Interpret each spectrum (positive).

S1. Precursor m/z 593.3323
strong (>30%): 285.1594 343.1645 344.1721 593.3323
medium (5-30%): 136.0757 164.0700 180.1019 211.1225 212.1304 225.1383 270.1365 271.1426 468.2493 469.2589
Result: Ion C33H45N4O6+, likely [M+H]+ of C33H44N4O6; structure open. Class: Tetrapyrroles and derivatives. tR 4.8 min.
Peak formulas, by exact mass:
- m/z 136.0757 C8H10NO+
- m/z 164.0700 C9H10NO2+
- m/z 180.1019 C10H14NO2+
- m/z 211.1225 C14H15N2+
- m/z 212.1304 C14H16N2+•
- m/z 225.1383 C15H17N2+
- m/z 285.1594 C17H21N2O2+
- m/z 343.1645 C19H23N2O4+
- m/z 344.1721 C19H24N2O4+•
- m/z 468.2493 C26H34N3O5+ (C7H11NO lost)
- m/z 469.2589 C28H37O6+ (C5H8N4 lost)
- m/z 593.3323 C33H45N4O6+ precursor
Ranked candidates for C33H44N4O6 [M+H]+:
- CCC1=C(C)C(CC2=NC(=Cc3[nH]c(CC4NC(=O)C(C)C4CC)c(C)c3CCC(=O)O)C(CCC(=O)O)=C2C)NC1=O (in silico): 0.17
- not listed: 0.83

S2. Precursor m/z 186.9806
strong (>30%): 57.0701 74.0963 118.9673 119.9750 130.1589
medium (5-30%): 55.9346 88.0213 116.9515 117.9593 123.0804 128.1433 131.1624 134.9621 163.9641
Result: Likely inorganic or metal-containing ion. This scan alone may not settle the call. tR 4.8 min.

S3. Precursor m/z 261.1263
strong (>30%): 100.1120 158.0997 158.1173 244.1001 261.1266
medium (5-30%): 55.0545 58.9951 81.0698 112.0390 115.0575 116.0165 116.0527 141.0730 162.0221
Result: Tentatively 2-[(2-pentyl-1,3-thiazolidine-4-carbonyl)amino]acetic acid, CCCCCC1NC(C(=O)NCC(=O)O)CS1 or a related isomer (C11H20N2O3S, [M+H]+). Class: Carboxylic acids and derivatives. tR 4.9 min.
Peak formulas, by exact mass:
- m/z 55.0545 C4H7+
- m/z 58.9951 C2H3S+
- m/z 81.0698 C6H9+ (C5H12N2O3S lost)
- m/z 100.1120 C6H14N+ (C5H7NO3S lost)
- m/z 112.0390 C5H6NO2+ (C6H15NOS lost)
- m/z 115.0575 C6H11S+ (C5H10N2O3 lost)
- m/z 116.0165 C4H6NOS+ (C7H15NO2 lost)
- m/z 116.0527 C5H10NS+ (C6H11NO3 lost)
- m/z 141.0730 C8H13S+ (C3H8N2O3 lost)
- m/z 158.0997 C8H16NS+ (C3H5NO3 lost)
- m/z 158.1173 C8H16NO2+ (C3H5NOS lost)
- m/z 162.0221 C5H8NO3S+ (C6H13N lost)
- m/z 244.1001 C11H18NO3S+ (NH3 lost)
- m/z 261.1266 C11H21N2O3S+ precursor
Ranked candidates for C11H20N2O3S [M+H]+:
- 2-[(2-pentyl-1,3-thiazolidine-4-carbonyl)amino]acetic acid, CCCCCC1NC(C(=O)NCC(=O)O)CS1: 0.65
- not listed: 0.35

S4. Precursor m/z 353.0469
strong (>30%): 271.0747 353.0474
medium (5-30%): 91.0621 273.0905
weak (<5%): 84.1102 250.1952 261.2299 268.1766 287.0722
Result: Tentative composition C19H13O5S+. This scan alone may not settle the call. tR 4.9 min.
Peak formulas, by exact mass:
- m/z 271.0747 C19H11O2+ (H2O3S lost)
- m/z 273.0905 C19H13O2+ (SO3 lost)
- m/z 353.0474 C19H13O5S+ precursor
Ranked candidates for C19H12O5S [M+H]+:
- O=S1(=O)OC2(c3ccccc3Oc3cc(O)ccc32)c2ccccc21 (in silico): 0.07
- O=C1C=CC(=O)C2=C1OS(=O)(=O)c1cccc(c1)C2c1ccccc1: 0.03
- not listed: 0.90

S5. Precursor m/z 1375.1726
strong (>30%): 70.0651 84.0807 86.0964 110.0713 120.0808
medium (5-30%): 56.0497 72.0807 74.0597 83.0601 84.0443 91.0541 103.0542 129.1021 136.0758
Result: Fragments with one fitting formula: 136.0758 C8H10NO+, 129.1021 C6H13N2O+, 120.0808 C8H10N+, 110.0713 C5H8N3+, 103.0542 C8H7+, 91.0541 C7H7+, 86.0964 C5H12N+, 84.0807 C5H10N+, 84.0443 C4H6NO+, 83.0601 C4H7N2+, 74.0597 C3H8NO+, 72.0807 C4H10N+, 70.0651 C4H8N+, 56.0497 C3H6N+. tR 4.9 min.

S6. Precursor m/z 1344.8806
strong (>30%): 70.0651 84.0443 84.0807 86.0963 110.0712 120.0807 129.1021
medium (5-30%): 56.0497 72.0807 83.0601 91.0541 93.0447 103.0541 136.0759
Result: Fragments with one fitting formula: 136.0759 C8H10NO+, 129.1021 C6H13N2O+, 120.0807 C8H10N+, 110.0712 C5H8N3+, 103.0541 C8H7+, 93.0447 C5H5N2+, 91.0541 C7H7+, 86.0963 C5H12N+, 84.0807 C5H10N+, 84.0443 C4H6NO+, 83.0601 C4H7N2+, 72.0807 C4H10N+, 70.0651 C4H8N+, 56.0497 C3H6N+. tR 4.9 min.

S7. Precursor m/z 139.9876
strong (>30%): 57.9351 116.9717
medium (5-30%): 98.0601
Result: Likely inorganic or metal-containing ion. This scan alone may not settle the call. tR 4.9 min.

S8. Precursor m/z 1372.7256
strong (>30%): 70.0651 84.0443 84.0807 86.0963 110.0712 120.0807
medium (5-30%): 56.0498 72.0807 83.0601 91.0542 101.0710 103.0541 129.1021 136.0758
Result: Tentative composition C64H114N3O24S2+. Another ion of the same compound would help confirm this. tR 4.9 min.
Peak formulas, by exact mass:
- m/z 56.0498 C3H6N+
- m/z 70.0651 C4H8N+
- m/z 72.0807 C4H10N+
- m/z 83.0601 C4H7N2+
- m/z 84.0443 C4H6NO+
- m/z 84.0807 C5H10N+
- m/z 86.0963 C5H12N+
- m/z 91.0542 C7H7+
- m/z 101.0710 C4H9N2O+
- m/z 103.0541 C8H7+
- m/z 110.0712 C5H8N3+
- m/z 120.0807 C8H10N+
- m/z 129.1021 C6H13N2O+
- m/z 136.0758 C8H10NO+

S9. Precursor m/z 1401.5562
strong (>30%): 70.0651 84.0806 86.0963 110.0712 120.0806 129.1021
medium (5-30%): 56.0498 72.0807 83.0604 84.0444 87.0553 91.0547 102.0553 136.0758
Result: Fragments with one fitting formula: 136.0758 C8H10NO+, 129.1021 C6H13N2O+, 120.0806 C8H10N+, 110.0712 C5H8N3+, 102.0553 C4H8NO2+, 91.0547 C7H7+, 87.0553 C3H7N2O+, 86.0963 C5H12N+, 84.0806 C5H10N+, 84.0444 C4H6NO+, 83.0604 C4H7N2+, 72.0807 C4H10N+, 70.0651 C4H8N+, 56.0498 C3H6N+. tR 4.9 min.

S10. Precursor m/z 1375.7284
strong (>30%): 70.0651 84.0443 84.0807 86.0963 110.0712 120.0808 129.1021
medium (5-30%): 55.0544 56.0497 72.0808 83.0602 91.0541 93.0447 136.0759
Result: Fragments with one fitting formula: 136.0759 C8H10NO+, 129.1021 C6H13N2O+, 120.0808 C8H10N+, 110.0712 C5H8N3+, 93.0447 C5H5N2+, 91.0541 C7H7+, 86.0963 C5H12N+, 84.0807 C5H10N+, 84.0443 C4H6NO+, 83.0602 C4H7N2+, 72.0808 C4H10N+, 70.0651 C4H8N+, 56.0497 C3H6N+, 55.0544 C4H7+. tR 4.9 min.

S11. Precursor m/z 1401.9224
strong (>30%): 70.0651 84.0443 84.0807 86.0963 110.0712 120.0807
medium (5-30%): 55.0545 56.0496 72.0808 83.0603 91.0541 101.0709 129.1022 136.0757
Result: Fragments with one fitting formula: 136.0757 C8H10NO+, 129.1022 C6H13N2O+, 120.0807 C8H10N+, 110.0712 C5H8N3+, 101.0709 C4H9N2O+, 91.0541 C7H7+, 86.0963 C5H12N+, 84.0807 C5H10N+, 84.0443 C4H6NO+, 83.0603 C4H7N2+, 72.0808 C4H10N+, 70.0651 C4H8N+, 56.0496 C3H6N+, 55.0545 C4H7+. tR 4.9 min.

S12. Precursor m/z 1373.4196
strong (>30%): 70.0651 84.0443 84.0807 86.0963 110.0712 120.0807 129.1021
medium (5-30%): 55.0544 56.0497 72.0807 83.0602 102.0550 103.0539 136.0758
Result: Fragments with one fitting formula: 136.0758 C8H10NO+, 129.1021 C6H13N2O+, 120.0807 C8H10N+, 110.0712 C5H8N3+, 103.0539 C8H7+, 102.0550 C4H8NO2+, 86.0963 C5H12N+, 84.0807 C5H10N+, 84.0443 C4H6NO+, 83.0602 C4H7N2+, 72.0807 C4H10N+, 70.0651 C4H8N+, 56.0497 C3H6N+, 55.0544 C4H7+. tR 4.9 min.

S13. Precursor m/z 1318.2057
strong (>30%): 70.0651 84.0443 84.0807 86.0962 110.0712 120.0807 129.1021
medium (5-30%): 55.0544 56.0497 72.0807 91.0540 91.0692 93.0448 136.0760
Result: Fragments with one fitting formula: 136.0760 C8H10NO+, 129.1021 C6H13N2O+, 120.0807 C8H10N+, 110.0712 C5H8N3+, 93.0448 C5H5N2+, 91.0540 C7H7+, 86.0962 C5H12N+, 84.0807 C5H10N+, 84.0443 C4H6NO+, 72.0807 C4H10N+, 70.0651 C4H8N+, 56.0497 C3H6N+, 55.0544 C4H7+. tR 4.9 min.

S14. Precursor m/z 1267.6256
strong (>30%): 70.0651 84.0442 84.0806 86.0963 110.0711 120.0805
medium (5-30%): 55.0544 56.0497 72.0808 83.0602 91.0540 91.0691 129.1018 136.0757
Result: Fragments with one fitting formula: 136.0757 C8H10NO+, 129.1018 C6H13N2O+, 120.0805 C8H10N+, 110.0711 C5H8N3+, 91.0540 C7H7+, 86.0963 C5H12N+, 84.0806 C5H10N+, 84.0442 C4H6NO+, 83.0602 C4H7N2+, 72.0808 C4H10N+, 70.0651 C4H8N+, 56.0497 C3H6N+, 55.0544 C4H7+. tR 4.9 min.

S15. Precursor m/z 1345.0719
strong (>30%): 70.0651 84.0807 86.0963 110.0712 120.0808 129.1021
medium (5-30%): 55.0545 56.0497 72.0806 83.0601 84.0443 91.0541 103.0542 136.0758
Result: Fragments with one fitting formula: 136.0758 C8H10NO+, 129.1021 C6H13N2O+, 120.0808 C8H10N+, 110.0712 C5H8N3+, 103.0542 C8H7+, 91.0541 C7H7+, 86.0963 C5H12N+, 84.0807 C5H10N+, 84.0443 C4H6NO+, 83.0601 C4H7N2+, 72.0806 C4H10N+, 70.0651 C4H8N+, 56.0497 C3H6N+, 55.0545 C4H7+. tR 4.9 min.

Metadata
Organism or sample type: Mus musculus
Mass spectrometer: Q Exactive
Study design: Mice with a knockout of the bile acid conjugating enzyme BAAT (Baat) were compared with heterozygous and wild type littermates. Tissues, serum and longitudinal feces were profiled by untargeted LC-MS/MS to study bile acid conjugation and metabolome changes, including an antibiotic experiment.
Genotype: wild type
Extract: 70% methanol
Material: ileum
Data set: BAAT knockout mouse metabolome
MassIVE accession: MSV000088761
